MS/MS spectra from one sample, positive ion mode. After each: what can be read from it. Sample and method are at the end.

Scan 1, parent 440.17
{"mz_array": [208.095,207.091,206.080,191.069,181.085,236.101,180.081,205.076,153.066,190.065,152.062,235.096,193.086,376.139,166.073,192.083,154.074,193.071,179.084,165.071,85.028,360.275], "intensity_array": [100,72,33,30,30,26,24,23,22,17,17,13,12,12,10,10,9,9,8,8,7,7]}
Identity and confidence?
Small ions: 153.066 C7H9N2O2+, 85.028 C4H5O2+. RT 258 s.

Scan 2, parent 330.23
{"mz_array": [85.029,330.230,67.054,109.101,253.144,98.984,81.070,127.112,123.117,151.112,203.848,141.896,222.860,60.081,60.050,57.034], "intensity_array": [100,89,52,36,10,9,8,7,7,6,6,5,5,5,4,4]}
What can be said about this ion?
Small ions: 151.112 C10H15O+, 127.112 C8H15O+, 123.117 C9H15+, 109.101 C8H13+, 85.029 C4H5O2+, 81.070 C6H9+, 67.054 C5H7+. RT 317 s.

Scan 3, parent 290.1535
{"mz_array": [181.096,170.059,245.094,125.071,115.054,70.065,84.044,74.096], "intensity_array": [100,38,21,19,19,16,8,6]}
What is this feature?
Small ions: 125.071 C6H9N2O+, 115.054 C9H7+, 84.044 C4H6NO+, 74.096 C4H12N+, 70.065 C4H8N+. RT 361 s.

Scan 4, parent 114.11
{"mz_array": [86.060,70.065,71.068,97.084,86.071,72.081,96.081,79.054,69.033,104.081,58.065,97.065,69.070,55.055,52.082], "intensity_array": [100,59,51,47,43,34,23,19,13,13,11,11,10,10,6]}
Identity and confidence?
Unassigned. RT 371 s.

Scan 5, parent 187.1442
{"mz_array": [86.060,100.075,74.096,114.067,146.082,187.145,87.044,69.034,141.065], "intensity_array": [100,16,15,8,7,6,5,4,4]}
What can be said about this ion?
Small ions: 100.075 C5H10NO+, 86.060 C4H8NO+, 74.096 C4H12N+. RT 519 s.

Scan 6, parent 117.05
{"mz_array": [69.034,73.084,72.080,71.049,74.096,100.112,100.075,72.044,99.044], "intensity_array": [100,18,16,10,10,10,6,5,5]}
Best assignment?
Not annotated. RT 527 s.

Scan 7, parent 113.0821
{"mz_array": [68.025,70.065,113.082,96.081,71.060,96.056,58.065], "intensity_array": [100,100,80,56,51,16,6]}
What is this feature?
Small ions: 96.081 C6H10N+, 96.056 C4H6N3+, 71.060 C3H7N2+, 70.065 C4H8N+, 68.025 C2H2N3+, 58.065 C3H8N+. RT 688 s.

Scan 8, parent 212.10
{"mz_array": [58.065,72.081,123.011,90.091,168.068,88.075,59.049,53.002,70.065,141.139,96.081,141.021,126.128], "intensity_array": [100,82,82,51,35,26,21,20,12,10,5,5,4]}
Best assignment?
Small ions: 90.091 C4H12NO+, 88.075 C4H10NO+, 72.081 C4H10N+, 70.065 C4H8N+, 59.049 C3H7O+, 58.065 C3H8N+. RT 691 s.

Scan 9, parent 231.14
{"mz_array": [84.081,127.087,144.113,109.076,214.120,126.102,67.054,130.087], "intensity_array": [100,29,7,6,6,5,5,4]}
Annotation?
Unassigned. RT 699 s.

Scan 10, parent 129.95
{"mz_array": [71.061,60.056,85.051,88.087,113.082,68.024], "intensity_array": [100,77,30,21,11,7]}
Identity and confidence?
No annotation. RT 699 s.

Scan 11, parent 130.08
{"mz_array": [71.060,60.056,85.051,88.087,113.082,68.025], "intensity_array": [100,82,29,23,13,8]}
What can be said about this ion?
Unassigned. RT 703 s.

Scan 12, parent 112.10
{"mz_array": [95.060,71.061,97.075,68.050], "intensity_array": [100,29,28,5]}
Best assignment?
Small ions: 71.061 C3H7N2+. RT 705 s.

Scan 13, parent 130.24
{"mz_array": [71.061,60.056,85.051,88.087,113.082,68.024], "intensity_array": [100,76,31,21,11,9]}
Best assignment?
Unassigned. RT 710 s.

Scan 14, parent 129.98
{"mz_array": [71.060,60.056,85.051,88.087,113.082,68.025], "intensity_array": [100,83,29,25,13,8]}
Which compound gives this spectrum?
No confident match or formula. RT 711 s.

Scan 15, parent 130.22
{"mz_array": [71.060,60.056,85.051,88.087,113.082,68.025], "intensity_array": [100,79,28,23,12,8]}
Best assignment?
No confident match or formula. RT 714 s.

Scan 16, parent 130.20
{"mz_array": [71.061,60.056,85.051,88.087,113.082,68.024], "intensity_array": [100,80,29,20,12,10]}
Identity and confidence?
Unknown. RT 718 s.

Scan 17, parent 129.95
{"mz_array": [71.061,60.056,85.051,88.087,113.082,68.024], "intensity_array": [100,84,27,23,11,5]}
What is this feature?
Not annotated. RT 728 s.

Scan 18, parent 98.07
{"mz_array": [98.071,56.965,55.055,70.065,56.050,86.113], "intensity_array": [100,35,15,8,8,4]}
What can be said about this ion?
Small ions: 70.065 C4H8N+, 56.050 C3H6N+, 55.055 C4H7+. RT 729 s.

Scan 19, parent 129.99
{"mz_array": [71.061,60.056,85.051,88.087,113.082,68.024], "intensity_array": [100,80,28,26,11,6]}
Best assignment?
Unassigned. RT 731 s.

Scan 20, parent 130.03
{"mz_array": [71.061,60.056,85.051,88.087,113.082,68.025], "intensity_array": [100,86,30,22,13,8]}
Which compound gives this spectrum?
Small ions: 68.025 C2H2N3+. RT 732 s.

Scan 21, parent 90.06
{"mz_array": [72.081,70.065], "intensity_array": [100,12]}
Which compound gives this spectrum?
Unknown. RT 734 s.

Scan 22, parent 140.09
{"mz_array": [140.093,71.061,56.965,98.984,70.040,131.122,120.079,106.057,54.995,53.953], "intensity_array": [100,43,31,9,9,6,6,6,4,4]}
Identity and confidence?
Small ions: 71.061 C3H7N2+. RT 741 s.

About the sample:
Species: Homo sapiens
Acquired on: Q Exactive
Preparation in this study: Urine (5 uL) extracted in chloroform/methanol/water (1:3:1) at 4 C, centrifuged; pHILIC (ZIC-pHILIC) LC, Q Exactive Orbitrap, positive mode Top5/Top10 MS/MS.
Clinical group: resistant hypertension patients
Method: pHILIC, Q Exactive, positive mode MS/MS
Extract: chloroform/methanol/water (1:3:1)
Smoking: NonSmoker
Material: urine
Project: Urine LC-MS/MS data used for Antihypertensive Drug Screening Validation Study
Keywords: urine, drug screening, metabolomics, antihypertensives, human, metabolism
